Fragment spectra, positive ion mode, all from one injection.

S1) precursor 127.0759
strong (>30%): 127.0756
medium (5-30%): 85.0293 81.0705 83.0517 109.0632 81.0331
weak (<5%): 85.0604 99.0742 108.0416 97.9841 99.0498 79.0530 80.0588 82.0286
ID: Tentative composition C7H11O2+. This scan alone may not settle the call. Retention 35 s.

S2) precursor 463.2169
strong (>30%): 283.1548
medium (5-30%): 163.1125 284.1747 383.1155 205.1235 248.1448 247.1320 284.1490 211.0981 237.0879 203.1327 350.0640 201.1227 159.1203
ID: Tentative composition C21H35O11+. This scan alone may not settle the call. Retention 37 s.
Fragment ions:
- 163.1125 C11H15O+
- 205.1235 C13H17O2+
- 283.1548 C15H23O5+

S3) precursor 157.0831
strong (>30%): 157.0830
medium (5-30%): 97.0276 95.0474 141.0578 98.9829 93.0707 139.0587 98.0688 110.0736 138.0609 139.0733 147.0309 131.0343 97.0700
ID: Losses from the precursor: H2O to 139.0733. No formula scored well. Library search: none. Retention 38 s.

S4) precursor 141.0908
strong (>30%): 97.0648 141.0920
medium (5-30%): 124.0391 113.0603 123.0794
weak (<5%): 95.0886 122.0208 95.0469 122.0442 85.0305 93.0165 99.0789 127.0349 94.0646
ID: Composition C8H13O2+; not identified further. This scan alone may not settle the call. Retention 39 s.
Fragment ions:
- 97.0648 C6H9O+
- 113.0603 C6H9O2+
- 141.0920 C8H13O2+ (precursor)

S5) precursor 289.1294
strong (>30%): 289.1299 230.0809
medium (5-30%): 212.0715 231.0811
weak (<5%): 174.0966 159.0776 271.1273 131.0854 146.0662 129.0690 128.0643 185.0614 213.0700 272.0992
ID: Ion C14H17N4O3+, likely [M+H]+ of C14H16N4O3; structure open. This scan alone may not settle the call. Retention 43 s.
Fragment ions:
- 131.0854 C10H11+
- 159.0776 C6H11N2O3+
- 212.0715 C13H10NO2+
- 230.0809 C13H12NO3+
- 289.1299 C14H17N4O3+ (precursor)

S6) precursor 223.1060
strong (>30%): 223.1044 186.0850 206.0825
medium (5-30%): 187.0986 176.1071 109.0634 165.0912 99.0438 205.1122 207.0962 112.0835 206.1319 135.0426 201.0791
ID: Tentative composition C9H16N2NaO3+. Another ion of the same compound would help confirm this. Retention 43 s.

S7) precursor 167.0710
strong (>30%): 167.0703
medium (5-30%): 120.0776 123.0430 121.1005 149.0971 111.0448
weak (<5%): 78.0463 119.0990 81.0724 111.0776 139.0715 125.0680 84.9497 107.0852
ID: Tentative composition C9H11O3+. This scan alone may not settle the call. Retention 44 s.

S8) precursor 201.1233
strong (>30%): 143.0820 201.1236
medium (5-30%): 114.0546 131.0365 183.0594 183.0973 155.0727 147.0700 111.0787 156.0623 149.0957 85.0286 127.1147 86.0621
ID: Tentative composition C9H17N2O3+. Retention 44 s.
Fragment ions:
- 85.0286 C4H5O2+
- 114.0546 C5H8NO2+
- 143.0820 C6H11N2O2+
- 201.1236 C9H17N2O3+ (precursor)
